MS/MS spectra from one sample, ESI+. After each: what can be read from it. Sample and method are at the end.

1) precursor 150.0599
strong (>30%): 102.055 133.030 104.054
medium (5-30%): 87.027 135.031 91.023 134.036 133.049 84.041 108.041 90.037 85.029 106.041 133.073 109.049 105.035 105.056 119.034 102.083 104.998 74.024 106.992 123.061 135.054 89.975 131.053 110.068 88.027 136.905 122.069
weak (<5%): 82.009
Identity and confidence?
Neutral losses: CH2O2 to 104.054. Fragments with one fitting formula: 102.055 C4H8NO2+, 74.024 C2H4NO2+. No confident formula. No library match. Retention 23 s.

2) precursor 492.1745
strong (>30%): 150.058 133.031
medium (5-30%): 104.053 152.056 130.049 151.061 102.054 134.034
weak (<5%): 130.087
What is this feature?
Fragments with one fitting formula: 130.049 C5H8NO3+, 102.054 C4H8NO2+. No confident formula. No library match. Retention 24 s.

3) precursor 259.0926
strong (>30%): 132.102 86.096 [C5H12N+ loss of C5H3NO6] 130.050 [C5H8NO3+ loss of C5H7NO3]
medium (5-30%): 84.044 [C4H6NO+ loss of C6H9NO5] 126.066
weak (<5%): 133.105
Identity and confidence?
Composition C10H15N2O6+; not identified further. Class: Carboxylic acids and derivatives. Retention 27 s.

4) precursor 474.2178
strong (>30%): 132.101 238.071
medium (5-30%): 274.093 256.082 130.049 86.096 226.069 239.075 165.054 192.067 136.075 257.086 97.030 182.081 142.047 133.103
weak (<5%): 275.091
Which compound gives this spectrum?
Fragments with one fitting formula: 130.049 C5H8NO3+, 86.096 C5H12N+. No confident formula. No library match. Retention 29 s.

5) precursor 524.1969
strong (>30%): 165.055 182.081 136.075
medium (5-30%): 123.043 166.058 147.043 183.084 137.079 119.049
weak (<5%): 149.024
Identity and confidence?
No confident formula. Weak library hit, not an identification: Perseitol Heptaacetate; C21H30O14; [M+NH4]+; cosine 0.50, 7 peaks. Retention 32 s.

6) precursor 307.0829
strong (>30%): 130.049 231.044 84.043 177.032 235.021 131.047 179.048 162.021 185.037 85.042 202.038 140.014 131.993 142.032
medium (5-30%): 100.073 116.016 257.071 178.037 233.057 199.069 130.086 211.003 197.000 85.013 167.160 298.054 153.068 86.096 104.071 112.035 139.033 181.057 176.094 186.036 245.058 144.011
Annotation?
Fragments with one fitting formula: 86.096 C5H12N+. No confident formula. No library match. Retention 36 s.

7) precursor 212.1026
strong (>30%): 166.097 [C8H12N3O+ loss of CH2O2] 184.106 138.103 [C7H12N3+ loss of C2H2O3] 212.101 [precursor]
medium (5-30%): 121.077 [C7H9N2+ loss of C2H5NO3] 110.070 [C5H8N3+ loss of C4H6O3] 95.059 [C5H7N2+ loss of C4H7NO3] 134.064 142.084 167.099 109.073 139.099 152.062 185.116 120.080 91.056 97.079 93.048 162.079 133.059 125.106 137.070 [C7H9N2O+ loss of C2H5NO2] 103.055 [C8H7+ loss of CH7N3O3] 121.099 151.969 159.078 96.079 180.106 139.002 99.040 114.103 [C5H12N3+ loss of C4H2O3] 185.101 141.065 [C6H9N2O2+ loss of C3H5NO] 107.056 185.111 187.111
What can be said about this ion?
C9H14N3O3+; most likely C9H13N3O3 as [M+H]+. No structure assigned. Class: Carboxylic acids and derivatives. Retention 45 s.

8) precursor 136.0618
strong (>30%): 119.035 [C5H3N4+ loss of NH3] 136.061 [precursor] 92.024 [C4H2N3+ loss of CH4N2] 120.039
medium (5-30%): 93.026 92.046
weak (<5%): 109.051 [C4H5N4+ loss of HCN] 94.038 107.060
Which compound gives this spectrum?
Composition C5H6N5+; not identified further. Class: Imidazopyrimidines. This scan alone may not settle the call. Retention 47 s.

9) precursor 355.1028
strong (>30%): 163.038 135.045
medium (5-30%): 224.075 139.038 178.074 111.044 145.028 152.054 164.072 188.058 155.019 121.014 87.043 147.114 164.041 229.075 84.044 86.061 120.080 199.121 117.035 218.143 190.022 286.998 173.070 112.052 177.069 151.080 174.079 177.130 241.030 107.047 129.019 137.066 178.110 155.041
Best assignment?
Fragments with one fitting formula: 129.019 C5H5O4+, 87.043 C4H7O2+, 84.044 C4H6NO+. No confident formula. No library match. Retention 54 s.

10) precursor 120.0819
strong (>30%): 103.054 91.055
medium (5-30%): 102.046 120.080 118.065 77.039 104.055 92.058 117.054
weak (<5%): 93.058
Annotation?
Neutral losses: NH3 to 103.054. Fragments with one fitting formula: 118.065 C8H8N+, 103.054 C8H7+, 91.055 C7H7+, 77.039 C6H5+. No confident formula. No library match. Retention 59 s.

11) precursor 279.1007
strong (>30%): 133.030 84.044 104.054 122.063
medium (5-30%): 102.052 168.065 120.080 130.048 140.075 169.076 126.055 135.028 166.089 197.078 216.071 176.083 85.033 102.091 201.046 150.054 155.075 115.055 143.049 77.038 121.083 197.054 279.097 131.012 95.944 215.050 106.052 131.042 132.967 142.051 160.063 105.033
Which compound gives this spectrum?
Composition C10H19N2O5S+; not identified further. Retention 62 s.

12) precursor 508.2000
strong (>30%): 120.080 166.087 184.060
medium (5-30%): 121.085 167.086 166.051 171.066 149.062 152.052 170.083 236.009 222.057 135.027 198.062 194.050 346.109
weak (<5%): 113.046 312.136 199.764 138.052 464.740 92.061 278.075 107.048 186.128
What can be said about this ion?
Fragments with one fitting formula: 167.086 C13H11+. No confident formula. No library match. Retention 64 s.

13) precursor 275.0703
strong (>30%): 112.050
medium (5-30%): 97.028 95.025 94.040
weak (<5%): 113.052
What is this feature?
Fragments with one fitting formula: 97.028 C5H5O2+. No confident formula. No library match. Retention 68 s.

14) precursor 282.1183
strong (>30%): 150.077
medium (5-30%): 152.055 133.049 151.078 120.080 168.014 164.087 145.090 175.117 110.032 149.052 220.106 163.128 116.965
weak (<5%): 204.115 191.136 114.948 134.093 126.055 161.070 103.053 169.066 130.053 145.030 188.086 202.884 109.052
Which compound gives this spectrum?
Neutral losses: C5H8O4 to 150.077. No confident formula. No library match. Retention 70 s.

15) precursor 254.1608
strong (>30%): 195.112 [C10H15N2O2+ loss of CH5N3] 123.044 [C7H7O2+ loss of C4H13N5]
medium (5-30%): 167.117 [C9H15N2O+ loss of C2H5N3O] 125.070 [C6H9N2O+ loss of C5H11N3O] 236.127 [C11H16N4O2+•] 165.054 [C7H7N3O2+•] 98.060 [C5H8NO+ loss of C6H12N4O] 196.116 194.129 [C10H16N3O+ loss of CH4N2O] 122.095 254.160 [precursor] 124.048
What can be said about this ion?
[M+H]+ of C11H19N5O2; a weak lead is Verpacamide A, NC(N)=NCCCC1NC(=O)C2CCCN2C1=O or something close to it. Class: Carboxylic acids and derivatives. Retention 72 s.
Candidates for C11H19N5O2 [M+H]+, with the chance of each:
- Verpacamide A, NC(N)=NCCCC1NC(=O)C2CCCN2C1=O 61%
- other 39%

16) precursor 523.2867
strong (>30%): 186.124 [C8H16N3O2+] 136.073 214.119 [C9H16N3O3+] 310.177 523.284 [precursor] 141.101 [C7H13N2O+] 147.112 [C6H15N2O2+]
medium (5-30%): 127.086 [C6H11N2O+] 130.088 187.127 311.173 391.231 147.076 [C5H11N2O3+] 293.142 294.153 412.134 197.090 [C7H11N5O2+•] 362.183 253.155 [C13H21N2O3+] 292.031 [C12H8N2O7+•] 137.074 132.102 [C6H14NO2+] 88.039 [C3H6NO2+] 233.101 [C10H17O6+] 84.082 162.026 488.242 212.976 113.082 [C4H9N4+] 152.059 377.178 [C13H25N6O7+ loss of C11H14] 169.096 [C8H13N2O2+] 148.120 438.819 129.103 185.066
What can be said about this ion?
C24H39N6O7+; most likely C24H38N6O7 as [M+H]+. No structure assigned. Retention 74 s.
Candidates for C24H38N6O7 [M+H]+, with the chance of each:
- CC(C)C(NC(=O)C(N)CC(N)=O)C(=O)NC(Cc1ccc(O)cc1)C(=O)NC(CCCCN)C(=O)O (in silico) 19%
- other 81%

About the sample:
Organism: Solanum tuberosum
MS platform: maXis Impact
Strain: Mountain Rose
Method: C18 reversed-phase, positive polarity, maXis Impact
Material: potato tuber
Flesh color: Red
Treatment: Steamed
Data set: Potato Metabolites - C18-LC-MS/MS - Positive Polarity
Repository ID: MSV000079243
